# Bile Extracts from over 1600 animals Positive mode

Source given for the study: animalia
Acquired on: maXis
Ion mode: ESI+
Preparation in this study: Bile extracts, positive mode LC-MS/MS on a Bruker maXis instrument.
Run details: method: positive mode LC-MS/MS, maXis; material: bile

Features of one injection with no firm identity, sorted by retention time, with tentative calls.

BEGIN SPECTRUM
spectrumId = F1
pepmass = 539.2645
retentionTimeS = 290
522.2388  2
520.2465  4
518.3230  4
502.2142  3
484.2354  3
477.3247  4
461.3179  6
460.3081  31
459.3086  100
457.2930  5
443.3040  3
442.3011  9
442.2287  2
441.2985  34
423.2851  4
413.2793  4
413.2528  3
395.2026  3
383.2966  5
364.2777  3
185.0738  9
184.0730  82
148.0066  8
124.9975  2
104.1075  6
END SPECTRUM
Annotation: Neutral losses: SO3 to 459.3086. Fragments with one fitting formula: 104.1075 C5H14NO+.

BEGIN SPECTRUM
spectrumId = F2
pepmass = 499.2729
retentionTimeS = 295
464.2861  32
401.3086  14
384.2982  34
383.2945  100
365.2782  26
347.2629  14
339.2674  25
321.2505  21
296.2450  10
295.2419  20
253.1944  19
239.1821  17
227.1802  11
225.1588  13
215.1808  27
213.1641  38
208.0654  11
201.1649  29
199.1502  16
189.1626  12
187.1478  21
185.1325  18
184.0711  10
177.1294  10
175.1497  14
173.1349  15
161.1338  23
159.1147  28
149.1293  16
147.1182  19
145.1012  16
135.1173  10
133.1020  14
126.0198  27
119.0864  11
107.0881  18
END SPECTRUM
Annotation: Tentative composition C26H43O7S+.

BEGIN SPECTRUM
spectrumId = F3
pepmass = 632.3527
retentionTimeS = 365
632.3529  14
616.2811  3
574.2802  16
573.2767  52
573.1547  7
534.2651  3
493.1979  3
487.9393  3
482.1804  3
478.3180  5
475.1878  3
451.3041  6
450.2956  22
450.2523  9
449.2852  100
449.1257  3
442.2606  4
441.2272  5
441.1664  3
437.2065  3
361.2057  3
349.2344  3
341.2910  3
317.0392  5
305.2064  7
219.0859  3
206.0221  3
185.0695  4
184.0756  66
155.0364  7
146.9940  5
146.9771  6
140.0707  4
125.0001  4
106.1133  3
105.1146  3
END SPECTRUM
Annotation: Tentatively the lipid PC 21:1;O2 (C29H56NO10P, [M+Na]+).
Annotated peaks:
  m/z 140.0707 C7H10NO2+
  m/z 441.2272 C19H38O9P+ (C10H18NNaO lost)
  m/z 449.2852 C24H42NaO6+ (C5H14NO4P lost)
  m/z 573.2767 C26H47NaO10P+ (C3H9N lost)
  m/z 632.3529 C29H56NNaO10P+ precursor

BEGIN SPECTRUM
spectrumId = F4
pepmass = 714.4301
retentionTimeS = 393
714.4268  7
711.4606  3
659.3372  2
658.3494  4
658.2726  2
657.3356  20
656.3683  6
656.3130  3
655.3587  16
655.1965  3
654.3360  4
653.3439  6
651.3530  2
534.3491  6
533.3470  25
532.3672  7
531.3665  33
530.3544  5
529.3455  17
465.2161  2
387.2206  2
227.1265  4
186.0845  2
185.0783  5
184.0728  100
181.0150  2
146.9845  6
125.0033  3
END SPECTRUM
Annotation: Tentative composition C35H66NNaO10P+.
Annotated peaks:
  m/z 146.9845 C4H4O4P+
  m/z 529.3455 C32H50O4P+ (C3H16NNaO6 lost)
  m/z 530.3544 C26H54NNaO6P+ (C9H12O4 lost)
  m/z 655.3587 C32H57NaO10P+ (C3H9N lost)
  m/z 714.4268 C35H66NNaO10P+ precursor

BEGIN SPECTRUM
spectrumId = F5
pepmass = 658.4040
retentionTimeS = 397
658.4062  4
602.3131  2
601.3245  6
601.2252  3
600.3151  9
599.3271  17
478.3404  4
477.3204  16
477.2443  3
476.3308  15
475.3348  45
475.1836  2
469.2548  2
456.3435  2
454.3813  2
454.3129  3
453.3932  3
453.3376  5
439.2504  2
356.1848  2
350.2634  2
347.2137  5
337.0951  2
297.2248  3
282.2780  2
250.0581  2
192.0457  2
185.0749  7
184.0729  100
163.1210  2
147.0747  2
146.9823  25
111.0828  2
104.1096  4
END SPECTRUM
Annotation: Tentative composition C32H62NNaO9P+. Likely class: Glycerophospholipids.
Annotated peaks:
  m/z 146.9823 C2H5NaO4P+
  m/z 453.3376 C30H45O3+
  m/z 475.3348 C29H48O3P+ (C3H14NNaO6 lost)
  m/z 477.3204 C26H46NaO6+ (C6H16NO3P lost)
  m/z 658.4062 C32H62NNaO9P+ precursor

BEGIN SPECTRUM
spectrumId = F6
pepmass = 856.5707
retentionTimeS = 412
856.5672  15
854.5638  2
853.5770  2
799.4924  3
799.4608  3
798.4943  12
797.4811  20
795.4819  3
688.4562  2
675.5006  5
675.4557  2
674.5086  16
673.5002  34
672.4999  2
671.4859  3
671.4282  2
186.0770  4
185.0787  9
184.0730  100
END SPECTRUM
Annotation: Tentative composition C44H84NNaO11P+.

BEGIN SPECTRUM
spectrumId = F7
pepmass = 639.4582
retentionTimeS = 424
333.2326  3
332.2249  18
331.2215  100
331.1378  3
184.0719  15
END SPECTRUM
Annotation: Tentative formulas, best first: C35H63N2O8+, score 0.08.

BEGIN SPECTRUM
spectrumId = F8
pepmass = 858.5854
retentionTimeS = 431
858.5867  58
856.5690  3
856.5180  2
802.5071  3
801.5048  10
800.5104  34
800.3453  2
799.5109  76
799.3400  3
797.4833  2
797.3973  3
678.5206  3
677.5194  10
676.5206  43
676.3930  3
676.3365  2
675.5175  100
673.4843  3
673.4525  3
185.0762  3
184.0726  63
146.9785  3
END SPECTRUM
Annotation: Likely formula C46H84NO11P ([M+H]+, ion C46H85NO11P+). A better scan would help confirm this.
Annotated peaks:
  m/z 675.5175 C41H71O7+ (C5H14NO4P lost)
  m/z 799.5109 C43H76O11P+ (C3H9N lost)
  m/z 800.5104 C42H75NO11P+ (C4H10 lost)
  m/z 858.5867 C46H85NO11P+ precursor
